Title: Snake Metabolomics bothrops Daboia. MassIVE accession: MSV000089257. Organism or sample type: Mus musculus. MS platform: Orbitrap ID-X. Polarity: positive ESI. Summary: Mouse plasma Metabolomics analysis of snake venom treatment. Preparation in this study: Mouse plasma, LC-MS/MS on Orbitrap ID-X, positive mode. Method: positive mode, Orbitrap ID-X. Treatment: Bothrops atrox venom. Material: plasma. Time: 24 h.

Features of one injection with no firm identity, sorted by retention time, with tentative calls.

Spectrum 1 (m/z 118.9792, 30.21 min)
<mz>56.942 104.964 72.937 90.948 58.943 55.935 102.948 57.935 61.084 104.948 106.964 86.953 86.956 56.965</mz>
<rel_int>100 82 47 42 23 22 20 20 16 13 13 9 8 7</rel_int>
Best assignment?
Likely inorganic or metal-containing ion.

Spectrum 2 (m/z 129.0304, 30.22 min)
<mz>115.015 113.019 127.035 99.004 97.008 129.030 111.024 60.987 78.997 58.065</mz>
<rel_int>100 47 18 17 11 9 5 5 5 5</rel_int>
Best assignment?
Probably not a sample metabolite as such: magnesium adduct ion, MgC6H5N2+.

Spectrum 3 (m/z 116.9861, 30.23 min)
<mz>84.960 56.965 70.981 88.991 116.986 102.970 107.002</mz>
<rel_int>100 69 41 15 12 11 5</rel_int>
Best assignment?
Likely inorganic or metal-containing ion.

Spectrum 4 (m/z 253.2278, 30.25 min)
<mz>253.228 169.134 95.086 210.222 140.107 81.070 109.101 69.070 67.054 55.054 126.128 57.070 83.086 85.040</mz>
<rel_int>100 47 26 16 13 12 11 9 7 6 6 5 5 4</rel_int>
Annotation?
Mass differences fit HNCO to 210.222. Fragments: 210.222 C14H28N+, 169.134 C9H17N2O+, 140.107 C8H14NO+, 95.086 C7H11+. Ion formula probably C15H29N2O+.

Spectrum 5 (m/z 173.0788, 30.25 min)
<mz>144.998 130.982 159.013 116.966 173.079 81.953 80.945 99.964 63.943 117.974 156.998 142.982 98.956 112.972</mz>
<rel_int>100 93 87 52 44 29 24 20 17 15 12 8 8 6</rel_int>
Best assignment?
Ion formula probably C6H14NaO4+. Much of the strong signal is not assigned to this ion.

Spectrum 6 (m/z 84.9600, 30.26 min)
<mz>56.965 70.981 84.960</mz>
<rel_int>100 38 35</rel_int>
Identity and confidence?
Probably not a sample metabolite as such: calcium adduct ion, CaCHO2+.

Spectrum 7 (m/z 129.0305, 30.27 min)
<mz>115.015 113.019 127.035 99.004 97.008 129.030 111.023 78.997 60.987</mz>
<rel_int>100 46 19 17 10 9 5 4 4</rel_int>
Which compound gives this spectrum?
Probably not a sample metabolite as such: magnesium adduct ion, MgC6H5N2+.

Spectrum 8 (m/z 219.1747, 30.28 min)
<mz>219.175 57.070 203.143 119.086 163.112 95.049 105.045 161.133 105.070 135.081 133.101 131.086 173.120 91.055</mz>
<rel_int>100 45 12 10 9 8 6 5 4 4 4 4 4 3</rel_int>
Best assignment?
Mass differences fit C4H8 to 163.112. Main product ions: 203.143 C14H19O+, 119.086 C9H11+, 57.070 C4H9+. [M+H-H2O]+ of C15H24O2; best candidate, uncertain: 3,5-Di-tert-butyl-4-hydroxybenzyl alcohol, CC(C)(C)c1cc(CO)cc(C(C)(C)C)c1O.
Candidates, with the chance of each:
3,5-Di-tert-butyl-4-hydroxybenzyl alcohol, CC(C)(C)c1cc(CO)cc(C(C)(C)C)c1O as [M+H-H2O]+ (52%)
C=C1C=C(C(C)(C)C)C(=O)C(C(C)(C)C)=C1 as [M+H]+ (5%)
not listed (43%)

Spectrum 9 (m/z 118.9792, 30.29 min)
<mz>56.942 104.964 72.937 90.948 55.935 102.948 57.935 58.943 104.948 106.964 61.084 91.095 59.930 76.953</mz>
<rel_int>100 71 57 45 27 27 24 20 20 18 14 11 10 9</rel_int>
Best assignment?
Likely inorganic or metal-containing ion.

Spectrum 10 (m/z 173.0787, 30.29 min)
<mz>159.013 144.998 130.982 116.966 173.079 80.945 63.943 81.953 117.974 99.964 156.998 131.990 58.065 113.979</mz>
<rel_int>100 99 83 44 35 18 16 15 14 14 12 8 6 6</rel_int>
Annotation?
Ion formula probably C6H14NaO4+. Much of the strong signal is not assigned to this ion.

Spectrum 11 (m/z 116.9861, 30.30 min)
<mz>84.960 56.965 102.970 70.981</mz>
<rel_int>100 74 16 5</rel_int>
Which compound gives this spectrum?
Likely inorganic or metal-containing ion.

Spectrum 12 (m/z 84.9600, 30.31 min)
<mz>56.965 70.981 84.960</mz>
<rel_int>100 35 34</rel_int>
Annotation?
Probably not a sample metabolite as such: calcium adduct ion, CaCHO2+.

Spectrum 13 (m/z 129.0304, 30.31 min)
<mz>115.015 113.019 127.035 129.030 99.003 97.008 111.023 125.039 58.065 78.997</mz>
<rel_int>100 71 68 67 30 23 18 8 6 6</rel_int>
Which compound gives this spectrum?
Probably not a sample metabolite as such: magnesium adduct ion, MgC6H5N2+.

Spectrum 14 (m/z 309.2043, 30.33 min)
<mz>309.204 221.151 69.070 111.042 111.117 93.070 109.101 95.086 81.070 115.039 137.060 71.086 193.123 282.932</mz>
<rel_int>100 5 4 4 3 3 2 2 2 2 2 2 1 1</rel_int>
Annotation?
Assigned ions: 221.151 C12H22NaO2+, 111.117 C8H15+, 111.042 C4H8NaO2+, 69.070 C5H9+. [M+Na]+ of C16H30O4; probably 2,2,4-Trimethyl-1,3-pentadienol diisobutyrate, CC(C)C(=O)OCC(C)(C)C(OC(=O)C(C)C)C(C)C or a near isomer.
Candidates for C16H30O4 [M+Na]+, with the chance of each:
2,2,4-Trimethyl-1,3-pentadienol diisobutyrate, CC(C)C(=O)OCC(C)(C)C(OC(=O)C(C)C)C(C)C (44%)
3-butanoyloxydodecanoic acid, CCCCCCCCCC(CC(=O)O)OC(=O)CCC (11%)
2,5,5,7-tetramethyl-6-(2-methylpropanoyloxy)octanoic acid, CC(C)C(=O)OC(C(C)C)C(C)(C)CCC(C)C(=O)O (3%)
not listed (42%)

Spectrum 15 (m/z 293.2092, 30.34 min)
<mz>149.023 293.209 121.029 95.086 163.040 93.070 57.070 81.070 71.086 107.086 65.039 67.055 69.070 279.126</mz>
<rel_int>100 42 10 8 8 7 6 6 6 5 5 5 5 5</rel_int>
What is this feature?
Ion formula probably C16H30NaO3+. This scan alone may not settle the call.

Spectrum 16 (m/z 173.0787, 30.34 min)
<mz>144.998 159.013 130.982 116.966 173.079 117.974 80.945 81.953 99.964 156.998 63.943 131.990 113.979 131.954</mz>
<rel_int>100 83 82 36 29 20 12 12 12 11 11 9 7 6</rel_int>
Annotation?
Ion formula probably C6H14NaO4+. Much of the strong signal is not assigned to this ion.

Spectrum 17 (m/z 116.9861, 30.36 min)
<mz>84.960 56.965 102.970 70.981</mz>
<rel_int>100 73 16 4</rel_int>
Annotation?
Likely inorganic or metal-containing ion.

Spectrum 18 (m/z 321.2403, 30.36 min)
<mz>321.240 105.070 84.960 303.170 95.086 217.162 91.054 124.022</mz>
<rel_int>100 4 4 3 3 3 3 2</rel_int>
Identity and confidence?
Ion formula probably C18H34NaO3+. This scan alone may not settle the call.

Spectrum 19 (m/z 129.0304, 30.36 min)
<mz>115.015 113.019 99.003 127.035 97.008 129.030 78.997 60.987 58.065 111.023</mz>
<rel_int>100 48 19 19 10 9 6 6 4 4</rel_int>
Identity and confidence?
Probably not a sample metabolite as such: magnesium adduct ion, MgC6H5N2+.

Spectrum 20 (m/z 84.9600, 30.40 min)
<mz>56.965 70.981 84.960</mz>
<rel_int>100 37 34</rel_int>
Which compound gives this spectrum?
Probably not a sample metabolite as such: calcium adduct ion, CaCHO2+.

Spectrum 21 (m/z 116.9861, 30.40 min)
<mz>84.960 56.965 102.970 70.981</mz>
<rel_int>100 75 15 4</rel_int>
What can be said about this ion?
Likely inorganic or metal-containing ion.

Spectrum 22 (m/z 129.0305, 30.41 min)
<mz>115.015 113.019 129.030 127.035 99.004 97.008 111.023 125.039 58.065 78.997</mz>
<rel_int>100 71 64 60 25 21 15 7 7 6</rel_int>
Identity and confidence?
Probably not a sample metabolite as such: magnesium adduct ion, MgC6H5N2+.

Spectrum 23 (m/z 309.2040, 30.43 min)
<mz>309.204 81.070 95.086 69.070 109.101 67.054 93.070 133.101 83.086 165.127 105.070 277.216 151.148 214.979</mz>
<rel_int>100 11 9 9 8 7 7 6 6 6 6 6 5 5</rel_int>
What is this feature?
[M+Na]+ of C16H30O4; probably 2,2,4-Trimethyl-1,3-pentadienol diisobutyrate, CC(C)C(=O)OCC(C)(C)C(OC(=O)C(C)C)C(C)C or a near isomer. This scan alone may not settle the call.
Candidates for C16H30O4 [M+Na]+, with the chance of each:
2,2,4-Trimethyl-1,3-pentadienol diisobutyrate, CC(C)C(=O)OCC(C)(C)C(OC(=O)C(C)C)C(C)C (40%)
3-butanoyloxydodecanoic acid, CCCCCCCCCC(CC(=O)O)OC(=O)CCC (10%)
2,5,5,7-tetramethyl-6-(2-methylpropanoyloxy)octanoic acid, CC(C)C(=O)OC(C(C)C)C(C)(C)CCC(C)C(=O)O (3%)
not listed (47%)

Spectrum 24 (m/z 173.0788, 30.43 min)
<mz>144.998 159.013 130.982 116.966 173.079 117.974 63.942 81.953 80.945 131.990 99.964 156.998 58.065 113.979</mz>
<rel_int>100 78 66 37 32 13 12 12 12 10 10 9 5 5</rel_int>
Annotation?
Ion formula probably C6H14NaO4+. Much of the strong signal is not assigned to this ion.

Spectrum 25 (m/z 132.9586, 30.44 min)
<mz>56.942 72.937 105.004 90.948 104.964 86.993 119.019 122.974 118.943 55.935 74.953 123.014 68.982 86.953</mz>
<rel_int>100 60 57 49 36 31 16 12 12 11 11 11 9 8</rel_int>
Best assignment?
Likely inorganic or metal-containing ion.

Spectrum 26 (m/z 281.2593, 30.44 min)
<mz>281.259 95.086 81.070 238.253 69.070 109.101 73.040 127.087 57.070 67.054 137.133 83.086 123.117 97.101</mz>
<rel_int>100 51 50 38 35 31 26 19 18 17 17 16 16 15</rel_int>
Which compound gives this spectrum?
Mass differences fit HNCO to 238.253. Ion formula probably C17H33N2O+. This scan alone may not settle the call.

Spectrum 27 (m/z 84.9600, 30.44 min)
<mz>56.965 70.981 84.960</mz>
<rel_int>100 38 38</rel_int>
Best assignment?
Probably not a sample metabolite as such: calcium adduct ion, CaCHO2+.

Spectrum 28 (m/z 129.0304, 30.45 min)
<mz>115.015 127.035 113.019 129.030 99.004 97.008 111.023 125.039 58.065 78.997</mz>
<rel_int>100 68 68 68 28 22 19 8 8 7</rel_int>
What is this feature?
Probably not a sample metabolite as such: magnesium adduct ion, MgC6H5N2+.

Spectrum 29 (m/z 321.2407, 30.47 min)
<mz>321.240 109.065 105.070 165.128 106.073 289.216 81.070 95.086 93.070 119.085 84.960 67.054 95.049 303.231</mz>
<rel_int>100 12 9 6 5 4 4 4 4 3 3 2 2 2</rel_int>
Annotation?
Mass differences fit H2O to 303.231. Ion formula probably C18H34NaO3+. This scan alone may not settle the call.
Candidates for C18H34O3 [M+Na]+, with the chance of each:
FA 18:1+1O, CCCCCCCCC1OC1CCCCCCCC(=O)O (11%)
not listed (89%)
